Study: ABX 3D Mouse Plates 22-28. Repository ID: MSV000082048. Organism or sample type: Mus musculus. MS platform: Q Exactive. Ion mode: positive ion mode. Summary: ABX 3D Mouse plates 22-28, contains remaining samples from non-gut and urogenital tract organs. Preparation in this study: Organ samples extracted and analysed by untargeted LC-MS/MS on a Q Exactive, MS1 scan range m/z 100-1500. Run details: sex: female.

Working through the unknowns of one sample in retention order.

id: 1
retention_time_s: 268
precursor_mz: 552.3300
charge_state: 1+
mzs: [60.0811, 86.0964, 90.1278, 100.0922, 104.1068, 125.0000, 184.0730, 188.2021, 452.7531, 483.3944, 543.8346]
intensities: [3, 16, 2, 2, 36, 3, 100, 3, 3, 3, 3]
ion: [null, "C5H12N+", null, null, "C5H14NO+", null, "C5H15NO4P+", null, null, null, null]
-> A weak lead: LPC 18:2;O2, C26H50NO9P, [M+H]+. (p = 0.91)

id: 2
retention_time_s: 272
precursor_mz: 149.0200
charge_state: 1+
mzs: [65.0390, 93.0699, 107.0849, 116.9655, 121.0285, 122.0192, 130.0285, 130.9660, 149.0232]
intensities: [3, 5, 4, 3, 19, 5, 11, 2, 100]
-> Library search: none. Formula: undetermined. By mass alone: 65.0390 C5H5+.

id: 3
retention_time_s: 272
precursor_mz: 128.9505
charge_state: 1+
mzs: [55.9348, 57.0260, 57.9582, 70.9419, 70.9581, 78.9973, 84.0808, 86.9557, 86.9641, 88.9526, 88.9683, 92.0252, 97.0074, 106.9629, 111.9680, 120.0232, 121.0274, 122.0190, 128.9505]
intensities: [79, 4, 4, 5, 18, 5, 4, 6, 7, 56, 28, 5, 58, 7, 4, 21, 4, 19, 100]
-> Likely inorganic or metal-containing ion. (p = 0.80)

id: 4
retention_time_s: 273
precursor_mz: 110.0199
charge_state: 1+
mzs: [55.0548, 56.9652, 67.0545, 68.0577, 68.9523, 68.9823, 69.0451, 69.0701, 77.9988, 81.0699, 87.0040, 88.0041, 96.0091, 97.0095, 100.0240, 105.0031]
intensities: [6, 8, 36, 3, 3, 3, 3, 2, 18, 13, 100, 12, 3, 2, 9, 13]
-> Likely magnesium adduct ion: MgC2H4N3O+. This scan alone may not settle the call. (p = 0.89)

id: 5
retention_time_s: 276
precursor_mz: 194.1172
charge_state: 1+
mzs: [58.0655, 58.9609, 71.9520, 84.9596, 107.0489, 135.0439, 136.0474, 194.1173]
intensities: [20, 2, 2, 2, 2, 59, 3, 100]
ion: ["C3H8N+", null, null, null, null, "C8H7O2+", null, "precursor"]
-> [M]+ of C11H16NO2; best candidate, uncertain: (4-carboxyphenyl)methyl-trimethylazanium, C[N+](C)(C)Cc1ccc(C(=O)O)cc1. (p = 0.58).
Candidates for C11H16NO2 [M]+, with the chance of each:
58% (4-carboxyphenyl)methyl-trimethylazanium, C[N+](C)(C)Cc1ccc(C(=O)O)cc1
6% (3-carboxyphenyl)methyl-trimethylazanium, C[N+](C)(C)Cc1cccc(C(=O)O)c1
36% something else

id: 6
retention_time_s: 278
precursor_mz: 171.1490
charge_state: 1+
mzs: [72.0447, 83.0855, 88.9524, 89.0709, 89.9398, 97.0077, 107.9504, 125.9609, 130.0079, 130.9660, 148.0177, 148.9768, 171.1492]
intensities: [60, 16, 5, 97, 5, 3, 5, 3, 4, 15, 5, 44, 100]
ion: ["C3H6NO+", "C6H11+", null, "C3H9N2O+", null, null, null, null, null, null, null, null, "precursor"]
-> C9H19N2O+; most likely C9H18N2O as [M+H]+. No structure assigned. (p = 0.88).
Candidates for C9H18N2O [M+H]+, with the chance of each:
49% 3-Cyclohexyl-1,1-dimethylurea, CN(C)C(=O)NC1CCCCC1
51% something else

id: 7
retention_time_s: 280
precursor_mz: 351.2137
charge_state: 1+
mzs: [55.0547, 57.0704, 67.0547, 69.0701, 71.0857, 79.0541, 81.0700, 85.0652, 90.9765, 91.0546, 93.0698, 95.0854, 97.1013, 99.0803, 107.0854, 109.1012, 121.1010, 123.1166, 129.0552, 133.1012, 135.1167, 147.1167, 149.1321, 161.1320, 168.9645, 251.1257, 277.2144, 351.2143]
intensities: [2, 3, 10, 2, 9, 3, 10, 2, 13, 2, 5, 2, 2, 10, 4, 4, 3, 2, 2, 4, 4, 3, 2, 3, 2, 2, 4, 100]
ion: ["C4H7+", "C4H9+", "C5H7+", "C5H9+", "C5H11+", "C6H7+", "C6H9+", "C5H9O+", null, "C7H7+", "C7H9+", "C7H11+", "C7H13+", "C6H11O+", "C8H11+", "C8H13+", "C9H13+", "C9H15+", "C6H9O3+", "C10H13+", "C10H15+", "C11H15+", "C11H17+", "C12H17+", null, "C12H20NaO4+", "C16H30NaO2+", "precursor"]
-> Ion formula probably C18H32NaO5+. This scan alone may not settle the call. (p = 0.71)

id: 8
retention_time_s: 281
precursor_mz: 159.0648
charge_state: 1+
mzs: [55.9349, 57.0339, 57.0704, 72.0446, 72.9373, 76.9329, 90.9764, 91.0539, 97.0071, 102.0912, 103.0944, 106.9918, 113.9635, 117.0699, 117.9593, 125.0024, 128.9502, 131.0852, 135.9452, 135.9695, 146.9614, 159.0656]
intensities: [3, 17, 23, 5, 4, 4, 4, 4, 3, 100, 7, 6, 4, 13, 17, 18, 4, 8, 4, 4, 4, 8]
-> Ion formula probably C7H11O4+. This scan alone may not settle the call.
